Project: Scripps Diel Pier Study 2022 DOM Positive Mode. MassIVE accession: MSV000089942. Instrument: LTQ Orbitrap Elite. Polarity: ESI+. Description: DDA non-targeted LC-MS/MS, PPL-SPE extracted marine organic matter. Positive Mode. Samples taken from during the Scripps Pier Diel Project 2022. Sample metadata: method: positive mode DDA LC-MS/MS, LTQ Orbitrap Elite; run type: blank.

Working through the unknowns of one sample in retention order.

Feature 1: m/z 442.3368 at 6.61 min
117.090 100 C6H13O2+
59.049 69 C3H7O+
175.132 32 C9H19O3+
115.076 9 C6H11O2+
233.176 9
135.102 7 C6H15O3+
99.081 6 C6H11O+
229.994 4
185.119 4
200.165 4
343.962 3
257.971 3
389.875 3
328.355 3
185.040 3
279.120 3
55.978 3
75.025 3
63.930 3
Best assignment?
Likely PPG (7), CC(O)COC(C)COC(C)COC(C)COC(C)COC(C)COC(C)CO (C21H44O8, [M+NH4]+). Likely class: Organooxygen compounds.
Ranked candidates for C21H44O8 [M+NH4]+: 0.83 PPG (7), CC(O)COC(C)COC(C)COC(C)COC(C)COC(C)COC(C)CO | 0.03 CC(O)COCC(C)OCC(C)OCC(C)OCC(C)OCC(C)OCC(C)O | 0.14 other

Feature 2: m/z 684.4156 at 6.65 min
121.064 100 C8H9O+
89.059 56 C4H9O2+
165.090 51 C10H13O2+
133.085 48
147.080 12 C10H11O+
209.117 11 C12H17O3+
87.044 11 C4H7O2+
177.111 9 C8H17O4+
122.067 8
93.069 8 C7H9+
107.070 6 C4H11O3+
139.075 5 C8H11O2+
166.094 5
149.096 4
131.070 4
134.089 3
119.049 3
130.086 3
191.106 2
91.054 2
117.090 2
90.062 2
Identity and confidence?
Tentatively OCCOCCOCCOCCOCCOCCOCCOCCOCCOCCOCCOCCOCCOc1ccccc1 (C32H58O14, [M+NH4]+). Likely class: Phenol ethers.
Ranked candidates for C32H58O14 [M+NH4]+: 0.61 OCCOCCOCCOCCOCCOCCOCCOCCOCCOCCOCCOCCOCCOc1ccccc1 | 0.39 other

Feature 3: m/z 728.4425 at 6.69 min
121.064 100 C8H9O+
89.059 53 C4H9O2+
165.090 48 C10H13O2+
133.085 46
147.080 13 C10H11O+
87.043 11 C4H7O2+
177.112 10 C8H17O4+
209.116 10 C12H17O3+
93.069 8 C7H9+
139.075 6 C8H11O2+
107.070 5 C4H11O3+
131.069 4
149.095 3
117.091 3
191.106 3
130.085 3
91.054 2
119.049 2
175.096 2
95.049 2
135.080 2
163.075 2
Identity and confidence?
Tentatively OCCOCCOCCOCCOCCOCCOCCOCCOCCOCCOCCOCCOCCOCCOc1ccccc1 (C34H62O15, [M+NH4]+). Likely class: Phenol ethers.
Ranked candidates for C34H62O15 [M+NH4]+: 0.64 OCCOCCOCCOCCOCCOCCOCCOCCOCCOCCOCCOCCOCCOCCOc1ccccc1 | 0.36 other

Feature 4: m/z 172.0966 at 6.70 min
172.096 100 C8H14NO3+ precursor
83.049 33 C5H7O+ (C3H7NO2 lost)
127.075 20 C7H11O2+ (CH3NO lost)
166.987 20
144.101 15 C7H14NO2+ (CO lost)
148.976 15
128.070 9 C6H10NO2+ (C2H4O lost)
130.966 3
100.075 3 C5H10NO+ (C3H4O2 lost)
125.961 1
148.943 1
110.059 1
69.043 1
164.805 1
118.153 1
108.958 1
58.938 1
146.856 1
Annotation?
Tentative composition C8H14NO3+.
Ranked candidates for C8H13NO3 [M+H]+: 0.30 1,4-dioxa-8-azaspiro[4.5]decane-8-carbaldehyde, O=CN1CCC2(CC1)OCCO2 | 0.70 other

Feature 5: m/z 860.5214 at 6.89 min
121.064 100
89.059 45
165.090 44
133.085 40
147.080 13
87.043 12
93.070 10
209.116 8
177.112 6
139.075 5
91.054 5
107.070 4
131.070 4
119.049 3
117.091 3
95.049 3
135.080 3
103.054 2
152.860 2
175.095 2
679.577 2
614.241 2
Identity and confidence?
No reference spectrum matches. No formula scored well. Low-mass fragments fit 165.090 C10H13O2+, 139.075 C8H11O2+, 121.064 C8H9O+, 93.070 C7H9+, 89.059 C4H9O2+, 87.043 C4H7O2+.

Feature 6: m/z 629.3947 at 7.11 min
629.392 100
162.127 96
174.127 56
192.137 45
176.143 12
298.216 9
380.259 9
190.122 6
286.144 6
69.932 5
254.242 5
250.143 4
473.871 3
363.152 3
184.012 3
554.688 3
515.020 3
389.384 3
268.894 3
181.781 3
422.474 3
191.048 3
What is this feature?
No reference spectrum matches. No formula scored well. Low-mass fragments fit 174.127 C12H16N+, 162.127 C11H16N+.

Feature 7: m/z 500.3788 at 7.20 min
117.090 100 C6H13O2+
59.049 62 C3H7O+
175.132 37 C9H19O3+
115.075 10 C6H11O2+
233.173 9 C12H25O4+
135.101 7 C6H15O3+
495.023 7
168.866 5
255.268 5 C17H35O+
198.255 5
99.080 5 C6H11O+
325.122 4
292.269 4
90.943 4
101.096 4
432.487 4
251.778 4
236.967 4
87.087 4
144.994 4
60.899 4
367.842 3
Annotation?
Tentatively PPG (8), CC(O)COC(C)COC(C)COC(C)COC(C)COC(C)COC(C)COC(C)CO (C24H50O9, [M+NH4]+). Likely class: Organooxygen compounds.
Ranked candidates for C24H50O9 [M+NH4]+: 0.69 PPG (8), CC(O)COC(C)COC(C)COC(C)COC(C)COC(C)COC(C)COC(C)CO | 0.06 CC(O)COC(C)COC(C)COC(C)COCC(C)OCC(C)OCC(C)OCC(C)O | 0.25 other

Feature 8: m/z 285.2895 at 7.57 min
240.231 100 C15H30NO+ (C2H7N lost)
285.289 99 C17H37N2O+ precursor
241.235 9
86.096 1
Annotation?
[M+H]+ of C17H36N2O; a weak lead is N-[3-(Dimethylamino)propyl]dodecanamide, CCCCCCCCCCCC(=O)NCCCN(C)C or something close to it.
Ranked candidates for C17H36N2O [M+H]+: 0.51 N-[3-(Dimethylamino)propyl]dodecanamide, CCCCCCCCCCCC(=O)NCCCN(C)C | 0.09 N-[2-(dimethylamino)ethyl]tridecanamide, CCCCCCCCCCCCC(=O)NCCN(C)C | 0.07 N-[3-(ethylamino)propyl]dodecanamide, CCCCCCCCCCCC(=O)NCCCNCC | 0.33 other
